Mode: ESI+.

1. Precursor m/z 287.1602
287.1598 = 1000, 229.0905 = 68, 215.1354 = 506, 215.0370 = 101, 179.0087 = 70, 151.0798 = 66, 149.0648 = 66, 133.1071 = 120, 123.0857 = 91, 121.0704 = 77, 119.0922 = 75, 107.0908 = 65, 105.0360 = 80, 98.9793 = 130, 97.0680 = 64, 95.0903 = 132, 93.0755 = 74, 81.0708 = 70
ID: Small ions: 81.0708 C6H9+. RT 200 s.

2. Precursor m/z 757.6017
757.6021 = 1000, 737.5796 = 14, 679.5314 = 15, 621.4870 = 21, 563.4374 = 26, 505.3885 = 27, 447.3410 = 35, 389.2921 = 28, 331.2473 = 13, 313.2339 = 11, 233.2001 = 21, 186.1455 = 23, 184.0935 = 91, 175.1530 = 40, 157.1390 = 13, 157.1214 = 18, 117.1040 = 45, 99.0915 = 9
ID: Small ions: 117.1040 C5H13N2O+, 99.0915 C5H11N2+. RT 565 s.

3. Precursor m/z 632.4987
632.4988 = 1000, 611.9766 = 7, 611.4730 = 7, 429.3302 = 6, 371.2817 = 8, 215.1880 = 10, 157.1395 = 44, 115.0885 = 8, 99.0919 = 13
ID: Small ions: 115.0885 C5H11N2O+, 99.0919 C5H11N2+. RT 563 s.

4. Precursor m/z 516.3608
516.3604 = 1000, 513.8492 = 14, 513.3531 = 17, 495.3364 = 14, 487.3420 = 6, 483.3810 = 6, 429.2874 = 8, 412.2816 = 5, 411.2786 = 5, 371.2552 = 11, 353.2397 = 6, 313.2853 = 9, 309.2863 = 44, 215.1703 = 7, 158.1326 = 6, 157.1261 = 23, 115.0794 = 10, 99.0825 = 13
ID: Precursor loses C8H13NO5 to 313.2853. Small ions: 99.0825 C6H11O+. RT 513 s.

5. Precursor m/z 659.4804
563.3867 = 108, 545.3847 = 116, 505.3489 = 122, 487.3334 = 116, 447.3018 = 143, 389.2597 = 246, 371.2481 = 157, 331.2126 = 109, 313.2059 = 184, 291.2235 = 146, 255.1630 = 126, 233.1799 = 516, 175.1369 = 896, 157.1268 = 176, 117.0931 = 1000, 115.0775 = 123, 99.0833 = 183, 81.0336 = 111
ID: Small ions: 117.0931 C6H13O2+. RT 525 s.

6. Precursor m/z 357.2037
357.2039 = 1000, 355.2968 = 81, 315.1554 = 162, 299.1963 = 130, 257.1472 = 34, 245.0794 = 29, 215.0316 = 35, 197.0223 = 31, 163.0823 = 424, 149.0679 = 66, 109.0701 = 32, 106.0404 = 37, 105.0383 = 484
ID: Ion formula probably C17H29N2O6+. This ion alone may not settle the call. Estimated probability 0.89. RT 270 s.
Annotated peaks: 215.0316 C7H7N2O6+; 245.0794 C9H13N2O6+; 257.1472 C12H21N2O4+; 299.1963 C15H27N2O4+; 315.1554 C14H23N2O6+; 357.2039 C17H29N2O6+ (precursor)

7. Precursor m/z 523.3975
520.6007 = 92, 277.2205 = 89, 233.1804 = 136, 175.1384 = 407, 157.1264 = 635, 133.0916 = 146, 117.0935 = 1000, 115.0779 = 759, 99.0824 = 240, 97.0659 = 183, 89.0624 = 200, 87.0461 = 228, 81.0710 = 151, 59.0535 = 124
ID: Small ions: 99.0824 C6H11O+, 87.0461 C4H7O2+, 81.0710 C6H9+. RT 527 s.

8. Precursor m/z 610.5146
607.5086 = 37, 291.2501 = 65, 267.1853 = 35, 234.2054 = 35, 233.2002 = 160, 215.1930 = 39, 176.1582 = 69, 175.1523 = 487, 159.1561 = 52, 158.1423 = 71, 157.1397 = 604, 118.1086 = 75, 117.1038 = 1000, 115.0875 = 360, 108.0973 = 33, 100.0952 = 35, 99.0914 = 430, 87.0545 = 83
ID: Small ions: 117.1038 C5H13N2O+, 115.0875 C5H11N2O+, 99.0914 C5H11N2+, 87.0545 C3H7N2O+. RT 563 s.

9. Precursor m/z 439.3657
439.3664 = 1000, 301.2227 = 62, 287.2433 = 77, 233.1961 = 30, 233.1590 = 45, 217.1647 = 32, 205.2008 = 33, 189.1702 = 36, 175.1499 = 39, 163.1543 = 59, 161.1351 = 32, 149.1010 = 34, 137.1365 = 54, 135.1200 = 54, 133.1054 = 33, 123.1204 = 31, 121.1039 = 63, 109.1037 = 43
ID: Small ions: 163.1543 C6H19N4O+. RT 548 s.

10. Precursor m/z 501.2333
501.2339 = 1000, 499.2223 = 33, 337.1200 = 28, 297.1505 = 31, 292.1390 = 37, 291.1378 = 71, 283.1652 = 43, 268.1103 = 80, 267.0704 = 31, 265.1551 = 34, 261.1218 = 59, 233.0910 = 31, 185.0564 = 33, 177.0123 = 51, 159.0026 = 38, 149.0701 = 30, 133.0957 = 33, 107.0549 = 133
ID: Ion formula probably C26H38NaO6S+. This ion alone may not settle the call. RT 218 s.

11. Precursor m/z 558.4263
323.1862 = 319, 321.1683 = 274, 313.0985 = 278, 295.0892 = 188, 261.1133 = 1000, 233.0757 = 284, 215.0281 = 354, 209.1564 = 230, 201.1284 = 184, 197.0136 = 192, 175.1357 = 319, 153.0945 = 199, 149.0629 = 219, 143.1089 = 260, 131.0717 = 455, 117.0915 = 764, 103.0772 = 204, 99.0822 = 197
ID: Small ions: 103.0772 C5H11O2+, 99.0822 C6H11O+. RT 321 s.

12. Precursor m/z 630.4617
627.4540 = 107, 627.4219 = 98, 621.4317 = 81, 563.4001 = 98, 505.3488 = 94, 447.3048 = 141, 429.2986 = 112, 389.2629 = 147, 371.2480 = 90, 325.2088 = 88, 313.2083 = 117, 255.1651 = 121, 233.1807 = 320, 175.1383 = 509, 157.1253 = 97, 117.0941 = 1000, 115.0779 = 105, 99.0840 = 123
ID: Composition C32H65NNaO9+; not identified further. This ion alone may not settle the call. Some main peaks are unassigned, so the spectrum may be mixed. RT 513 s.

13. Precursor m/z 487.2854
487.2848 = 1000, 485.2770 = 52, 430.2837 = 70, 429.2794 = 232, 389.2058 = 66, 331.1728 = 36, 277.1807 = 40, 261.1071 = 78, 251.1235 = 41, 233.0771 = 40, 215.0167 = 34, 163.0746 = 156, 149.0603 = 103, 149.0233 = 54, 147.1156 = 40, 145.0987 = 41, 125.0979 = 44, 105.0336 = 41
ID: Small ions: 125.0979 C8H13O+. Tentative formulas, best first: C23H45NaO7P+ (95% of fragment height). RT 345 s.

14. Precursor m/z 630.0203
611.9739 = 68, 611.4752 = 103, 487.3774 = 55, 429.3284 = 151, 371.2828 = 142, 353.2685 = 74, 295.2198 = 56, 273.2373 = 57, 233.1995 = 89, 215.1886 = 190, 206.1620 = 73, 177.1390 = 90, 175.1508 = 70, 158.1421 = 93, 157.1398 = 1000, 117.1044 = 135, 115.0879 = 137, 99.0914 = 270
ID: Small ions: 115.0879 C5H11N2O+, 99.0914 C5H11N2+. RT 563 s.

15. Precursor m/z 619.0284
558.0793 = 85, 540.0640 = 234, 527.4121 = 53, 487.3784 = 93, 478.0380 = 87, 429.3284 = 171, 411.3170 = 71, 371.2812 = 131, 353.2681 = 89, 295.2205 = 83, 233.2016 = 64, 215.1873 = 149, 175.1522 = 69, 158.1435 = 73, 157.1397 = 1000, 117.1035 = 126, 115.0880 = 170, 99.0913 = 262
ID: Small ions: 117.1035 C5H13N2O+, 115.0880 C5H11N2O+, 99.0913 C5H11N2+. RT 564 s.

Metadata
Sample origin: Homo sapiens
MS platform: maXis
Preparation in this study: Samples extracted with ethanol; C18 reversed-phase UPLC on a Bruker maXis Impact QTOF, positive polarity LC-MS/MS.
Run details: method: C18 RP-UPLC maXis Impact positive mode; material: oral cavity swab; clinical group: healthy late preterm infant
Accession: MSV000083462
